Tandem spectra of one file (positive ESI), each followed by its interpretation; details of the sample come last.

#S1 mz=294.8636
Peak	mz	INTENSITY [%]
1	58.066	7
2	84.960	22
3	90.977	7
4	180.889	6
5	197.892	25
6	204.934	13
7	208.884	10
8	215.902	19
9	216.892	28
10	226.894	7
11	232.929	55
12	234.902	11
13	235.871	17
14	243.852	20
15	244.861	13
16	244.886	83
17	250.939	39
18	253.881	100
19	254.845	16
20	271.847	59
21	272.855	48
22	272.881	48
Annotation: Reads as inorganic or metal-containing ion. (p = 0.80). Observed at 507 s.

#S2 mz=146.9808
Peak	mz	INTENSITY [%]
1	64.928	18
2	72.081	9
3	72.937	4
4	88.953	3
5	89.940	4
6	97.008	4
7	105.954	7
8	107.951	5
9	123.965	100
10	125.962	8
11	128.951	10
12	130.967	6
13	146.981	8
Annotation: Reads as inorganic or metal-containing ion. (p = 0.80). Observed at 491 s.

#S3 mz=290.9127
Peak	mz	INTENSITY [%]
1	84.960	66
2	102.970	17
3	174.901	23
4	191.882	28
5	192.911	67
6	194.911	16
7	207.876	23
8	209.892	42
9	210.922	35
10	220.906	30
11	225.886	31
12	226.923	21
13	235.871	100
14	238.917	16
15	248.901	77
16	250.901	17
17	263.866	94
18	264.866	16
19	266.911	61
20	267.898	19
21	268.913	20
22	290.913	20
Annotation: Reads as inorganic or metal-containing ion. (p = 0.80). Observed at 495 s.

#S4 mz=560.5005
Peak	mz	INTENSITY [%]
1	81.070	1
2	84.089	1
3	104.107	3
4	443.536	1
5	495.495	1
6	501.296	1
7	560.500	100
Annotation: Probably Cer 34:1;O2, C34H67NO3, as [M+Na]+. This ion alone may not settle the call. (p = 0.73). Observed at 457 s.
Peak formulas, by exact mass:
  81.070 C6H9+
  104.107 C5H14NO+
  560.500 C34H67NNaO3+ (precursor)

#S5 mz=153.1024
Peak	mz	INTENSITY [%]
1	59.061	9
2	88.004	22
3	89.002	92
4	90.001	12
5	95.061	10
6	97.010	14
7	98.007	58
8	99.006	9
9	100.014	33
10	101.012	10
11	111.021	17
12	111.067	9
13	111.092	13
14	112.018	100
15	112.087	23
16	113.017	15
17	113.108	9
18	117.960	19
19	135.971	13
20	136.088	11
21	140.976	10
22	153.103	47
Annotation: Ion formula probably C8H13N2O+. A better scan would help confirm this. Much of the strong signal is not assigned to this ion. Observed at 459 s.

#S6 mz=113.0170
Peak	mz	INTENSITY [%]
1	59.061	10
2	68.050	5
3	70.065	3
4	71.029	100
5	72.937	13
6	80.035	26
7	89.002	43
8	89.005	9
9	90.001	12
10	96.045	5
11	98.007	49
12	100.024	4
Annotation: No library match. Formula: undetermined. Observed at 465 s.

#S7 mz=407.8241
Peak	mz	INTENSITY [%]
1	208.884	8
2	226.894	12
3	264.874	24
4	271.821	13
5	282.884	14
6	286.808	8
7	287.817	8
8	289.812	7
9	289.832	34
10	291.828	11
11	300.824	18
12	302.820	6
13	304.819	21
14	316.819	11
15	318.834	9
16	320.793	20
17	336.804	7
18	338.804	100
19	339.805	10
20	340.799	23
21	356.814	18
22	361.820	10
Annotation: Reads as inorganic or metal-containing ion. (p = 0.80). Observed at 478 s.

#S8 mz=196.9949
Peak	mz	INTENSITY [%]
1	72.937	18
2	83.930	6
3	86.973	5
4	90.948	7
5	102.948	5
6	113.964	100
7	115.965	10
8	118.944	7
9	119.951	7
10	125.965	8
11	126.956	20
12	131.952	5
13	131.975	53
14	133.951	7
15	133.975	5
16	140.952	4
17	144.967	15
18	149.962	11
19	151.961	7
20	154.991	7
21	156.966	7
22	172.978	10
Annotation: Reads as inorganic or metal-containing ion. (p = 0.80). Observed at 515 s.

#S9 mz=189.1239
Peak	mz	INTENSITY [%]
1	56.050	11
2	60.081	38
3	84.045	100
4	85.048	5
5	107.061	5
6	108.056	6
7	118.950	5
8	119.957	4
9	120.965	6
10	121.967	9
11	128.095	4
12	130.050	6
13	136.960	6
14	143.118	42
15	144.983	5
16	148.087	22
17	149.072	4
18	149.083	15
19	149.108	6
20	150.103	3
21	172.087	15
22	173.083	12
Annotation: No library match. Ranked ion formulas (unconfirmed): C8H17N2O3+ (score 0.61, explains 47%). The first would be C8H16N2O3 as [M+H]+. Assuming C8H17N2O3+: main product ions: 143.118 C7H15N2O+, 130.050 C5H8NO3+, 107.061 C6H7N2+, 84.045 C4H6NO+, 60.081 C3H10N+, 56.050 C3H6N+. Precursor loses CH2O2 to 143.118, C5H7NO3 to 60.081. Observed at 458 s.

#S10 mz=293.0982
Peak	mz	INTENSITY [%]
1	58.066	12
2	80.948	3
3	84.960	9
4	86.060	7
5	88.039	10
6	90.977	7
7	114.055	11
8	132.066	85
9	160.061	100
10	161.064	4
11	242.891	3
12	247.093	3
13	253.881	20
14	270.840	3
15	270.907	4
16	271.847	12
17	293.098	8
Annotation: [M+H]+ of C10H16N2O8, probably EDTA, O=C(O)CN(CCN(CC(=O)O)CC(=O)O)CC(=O)O. Likely class: Carboxylic acids and derivatives. (p = 0.88). Observed at 538 s.
Structure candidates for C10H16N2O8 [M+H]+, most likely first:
  EDTA, O=C(O)CN(CCN(CC(=O)O)CC(=O)O)CC(=O)O: 0.88
  not listed: 0.12
Peak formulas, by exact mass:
  58.066 C3H8N+
  86.060 C4H8NO+
  88.039 C3H6NO2+
  114.055 C5H8NO2+
  132.066 C5H10NO3+
  160.061 C6H10NO4+
  293.098 C10H17N2O8+ (precursor)

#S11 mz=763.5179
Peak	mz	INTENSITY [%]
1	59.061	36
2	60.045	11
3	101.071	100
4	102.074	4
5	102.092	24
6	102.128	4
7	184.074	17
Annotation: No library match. Formula: undetermined. Small ions: 101.071 C4H9N2O+, 60.045 C2H6NO+, 59.061 C2H7N2+. Observed at 455 s.

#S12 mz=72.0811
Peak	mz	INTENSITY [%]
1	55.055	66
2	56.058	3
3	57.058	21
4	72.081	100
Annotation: Composition C4H10N+; not identified further. (p = 1.00). Observed at 523 s.
Peak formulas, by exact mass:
  55.055 C4H7+
  72.081 C4H10N+ (precursor)

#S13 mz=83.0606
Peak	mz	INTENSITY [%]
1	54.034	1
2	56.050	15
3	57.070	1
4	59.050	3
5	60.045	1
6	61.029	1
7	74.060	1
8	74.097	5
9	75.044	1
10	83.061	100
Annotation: [M+H]+ of C4H6N2; best candidate, uncertain: Fomepizole, Cc1cn[nH]c1. Likely class: Azoles. (p = 0.62). Observed at 463 s.
Structure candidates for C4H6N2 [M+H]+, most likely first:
  Fomepizole, Cc1cn[nH]c1: 0.62
  4-methylimidazole, Cc1cnc[nH]1: 0.06
  not listed: 0.32
Peak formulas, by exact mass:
  56.050 C3H6N+
  83.061 C4H7N2+ (precursor)

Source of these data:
Organism or sample type: Mus musculus
Mass spectrometer: Q Exactive
Preparation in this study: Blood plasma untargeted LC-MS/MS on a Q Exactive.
Sample metadata: material: blood plasma; time: 10 weeks
Data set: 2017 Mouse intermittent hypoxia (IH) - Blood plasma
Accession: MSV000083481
